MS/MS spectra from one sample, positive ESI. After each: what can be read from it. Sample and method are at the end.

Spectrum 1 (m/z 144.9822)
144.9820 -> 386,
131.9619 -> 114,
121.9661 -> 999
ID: Reads as inorganic or metal-containing ion. Estimated probability 0.80. Retention 588 s.

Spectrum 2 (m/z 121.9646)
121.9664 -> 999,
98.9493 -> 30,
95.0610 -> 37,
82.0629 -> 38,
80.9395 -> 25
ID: Reads as inorganic or metal-containing ion. This scan alone may not settle the call. Estimated probability 0.74. Retention 624 s.

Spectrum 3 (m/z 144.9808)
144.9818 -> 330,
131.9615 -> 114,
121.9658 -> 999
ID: Reads as inorganic or metal-containing ion. Estimated probability 0.80. Retention 619 s.

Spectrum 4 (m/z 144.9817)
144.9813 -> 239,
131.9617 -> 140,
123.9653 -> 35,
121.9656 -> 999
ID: Reads as inorganic or metal-containing ion. Estimated probability 0.80. Retention 588 s.

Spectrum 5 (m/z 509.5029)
509.5002 -> 886 "C32H65N2O2+ (precursor)",
507.3615 -> 96,
507.3242 -> 118,
507.1930 -> 52,
506.5096 -> 52,
505.3434 -> 63,
492.5297 -> 55,
466.4265 -> 58,
425.1780 -> 77,
423.2415 -> 71,
399.8295 -> 74,
350.9995 -> 71,
309.3227 -> 71,
301.3095 -> 55 "C19H41O2+",
299.3062 -> 58 "C18H39N2O+",
294.9501 -> 66,
284.2832 -> 80,
283.2800 -> 497,
283.1829 -> 44,
282.2777 -> 859 "C18H36NO+",
282.2479 -> 63,
281.2917 -> 156,
272.2769 -> 214,
271.2881 -> 66,
270.3128 -> 47,
256.2596 -> 118,
255.2936 -> 47,
255.2460 -> 49,
254.2468 -> 999 "C16H32NO+",
253.2638 -> 58 "C16H33N2+",
244.2279 -> 58 "C14H30NO2+",
226.2141 -> 99,
225.2258 -> 63,
195.1404 -> 71,
91.0434 -> 63,
85.0292 -> 60 "C4H5O2+"
ID: Tentative composition C32H65N2O2+. This scan alone may not settle the call. Estimated probability 0.80. Retention 580 s.

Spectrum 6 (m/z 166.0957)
166.0980 -> 999 "C8H12N3O+ (precursor)",
148.0866 -> 55 "C8H10N3+ (H2O lost)",
125.0899 -> 86,
125.0692 -> 19,
124.0872 -> 808 "C6H10N3+ (C2H2O lost)",
124.0595 -> 26,
107.0595 -> 46 "C6H7N2+ (C2H5NO lost)",
84.0447 -> 32,
83.0575 -> 46
ID: C8H12N3O+; most likely C8H11N3O as [M+H]+. No structure assigned. Estimated probability 0.89. Retention 573 s.
Candidates for C8H11N3O [M+H]+, with the chance of each: CC(=O)Nc1ccc(C)c(N)n1 (in silico) (8%); CC(=O)Nc1cc(C)cc(N)n1 (in silico) (4%); CC(=O)Nc1nc(N)ccc1C (in silico) (3%); not listed (85%)

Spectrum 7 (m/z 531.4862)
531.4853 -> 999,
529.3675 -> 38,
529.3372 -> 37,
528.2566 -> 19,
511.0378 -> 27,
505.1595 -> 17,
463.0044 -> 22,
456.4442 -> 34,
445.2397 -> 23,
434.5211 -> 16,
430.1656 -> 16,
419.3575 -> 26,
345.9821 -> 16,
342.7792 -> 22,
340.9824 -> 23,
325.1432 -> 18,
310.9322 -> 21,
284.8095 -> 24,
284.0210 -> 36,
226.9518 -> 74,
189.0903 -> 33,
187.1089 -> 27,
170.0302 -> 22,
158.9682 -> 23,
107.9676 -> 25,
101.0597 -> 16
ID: The ion is C32H64N2NaO2+. This ion alone may not settle the call. Retention 581 s.

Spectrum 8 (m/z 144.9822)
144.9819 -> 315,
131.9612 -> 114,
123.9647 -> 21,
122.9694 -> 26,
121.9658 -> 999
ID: Reads as inorganic or metal-containing ion. Estimated probability 0.80. Retention 579 s.

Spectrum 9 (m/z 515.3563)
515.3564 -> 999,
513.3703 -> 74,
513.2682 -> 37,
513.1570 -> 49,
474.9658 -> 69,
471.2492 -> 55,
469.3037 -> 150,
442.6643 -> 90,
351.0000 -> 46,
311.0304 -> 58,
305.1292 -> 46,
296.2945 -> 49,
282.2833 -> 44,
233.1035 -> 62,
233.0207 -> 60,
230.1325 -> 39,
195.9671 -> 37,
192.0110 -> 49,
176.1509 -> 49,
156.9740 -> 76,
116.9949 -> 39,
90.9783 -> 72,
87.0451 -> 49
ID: Tentative composition C28H51O8+. This scan alone may not settle the call. Retention 611 s.

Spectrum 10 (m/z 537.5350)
537.5342 -> 653 "C34H69N2O2+ (precursor)",
535.3145 -> 95,
534.3303 -> 78,
479.3092 -> 58,
479.2422 -> 50,
467.9797 -> 48,
439.8401 -> 43,
435.1388 -> 83,
400.9844 -> 43,
366.9813 -> 85,
337.1709 -> 60,
336.8033 -> 45,
320.8588 -> 48,
299.3038 -> 120 "C18H39N2O+",
284.2702 -> 50,
283.2813 -> 253,
282.3251 -> 73,
282.2801 -> 999 "C18H36NO+",
282.2268 -> 128,
281.2934 -> 344 "C18H37N2+",
281.0506 -> 55,
278.1451 -> 40,
277.1542 -> 75,
274.7984 -> 40,
274.2596 -> 55,
256.2685 -> 75,
256.2374 -> 65,
239.9820 -> 63,
229.1767 -> 48,
189.0469 -> 73,
170.0318 -> 70,
165.0465 -> 73,
162.9976 -> 58,
155.0679 -> 55,
101.0694 -> 70,
89.0604 -> 55
ID: C34H69N2O2+; most likely C34H68N2O2 as [M+H]+. No structure assigned. Estimated probability 0.80. Retention 625 s.
Candidates for C34H68N2O2 [M+H]+, with the chance of each: N-[2-(hexadecanoylamino)ethyl]hexadecanamide, CCCCCCCCCCCCCCCC(=O)NCCNC(=O)CCCCCCCCCCCCCCC (29%); 2-hexyl-N-[2-(2-hexyldecanoylamino)ethyl]decanamide, CCCCCCCCC(CCCCCC)C(=O)NCCNC(=O)C(CCCCCC)CCCCCCCC (5%); not listed (66%)

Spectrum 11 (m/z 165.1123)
165.1137 -> 566 "C8H13N4+ (precursor)",
148.0886 -> 163,
146.0699 -> 49,
133.0117 -> 96,
125.0916 -> 99,
124.0871 -> 999 "C6H10N3+ (C2H3N lost)",
84.0451 -> 84
ID: Tentative composition C8H13N4+. This scan alone may not settle the call. Estimated probability 0.59. Retention 582 s.

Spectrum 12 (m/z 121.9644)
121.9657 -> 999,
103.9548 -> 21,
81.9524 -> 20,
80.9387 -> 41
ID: Reads as inorganic or metal-containing ion. This scan alone may not settle the call. Estimated probability 0.56. Retention 623 s.

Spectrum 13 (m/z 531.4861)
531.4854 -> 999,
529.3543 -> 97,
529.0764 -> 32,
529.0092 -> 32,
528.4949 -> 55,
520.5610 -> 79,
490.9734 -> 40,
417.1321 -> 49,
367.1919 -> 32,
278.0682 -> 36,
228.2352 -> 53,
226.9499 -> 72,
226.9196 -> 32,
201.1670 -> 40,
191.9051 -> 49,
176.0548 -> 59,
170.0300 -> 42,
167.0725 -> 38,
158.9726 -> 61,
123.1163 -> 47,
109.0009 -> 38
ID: The ion is C32H64N2NaO2+. This ion alone may not settle the call. Retention 582 s.

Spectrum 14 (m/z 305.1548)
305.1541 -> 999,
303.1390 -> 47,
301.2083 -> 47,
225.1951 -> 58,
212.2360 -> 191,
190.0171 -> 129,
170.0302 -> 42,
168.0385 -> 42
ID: Tentative composition C16H22ClN4+. This scan alone may not settle the call. Retention 611 s.

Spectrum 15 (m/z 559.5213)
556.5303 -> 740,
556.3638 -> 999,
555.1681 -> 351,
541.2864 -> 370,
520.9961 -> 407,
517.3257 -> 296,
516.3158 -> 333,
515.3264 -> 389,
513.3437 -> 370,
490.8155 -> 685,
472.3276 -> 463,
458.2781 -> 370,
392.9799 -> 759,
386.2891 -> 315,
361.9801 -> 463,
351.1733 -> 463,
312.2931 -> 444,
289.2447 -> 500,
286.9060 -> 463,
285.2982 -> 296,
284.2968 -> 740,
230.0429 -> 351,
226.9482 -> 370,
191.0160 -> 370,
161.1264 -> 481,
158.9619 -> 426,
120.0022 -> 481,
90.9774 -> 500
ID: Tentative composition C34H68N2NaO2+. This ion alone may not settle the call. Retention 624 s.

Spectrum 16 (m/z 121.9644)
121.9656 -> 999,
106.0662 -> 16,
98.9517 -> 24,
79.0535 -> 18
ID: Reads as inorganic or metal-containing ion. This scan alone may not settle the call. Estimated probability 0.59. Retention 599 s.

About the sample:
Organism: Homo sapiens
Mass spectrometer: maXis
Study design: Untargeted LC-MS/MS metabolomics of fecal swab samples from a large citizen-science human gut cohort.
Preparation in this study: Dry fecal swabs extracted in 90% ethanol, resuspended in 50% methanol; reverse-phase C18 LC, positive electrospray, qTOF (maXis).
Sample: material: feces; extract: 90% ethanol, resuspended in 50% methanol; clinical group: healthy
Project: AmericanGut3K dataset
Tags: Fecal
MassIVE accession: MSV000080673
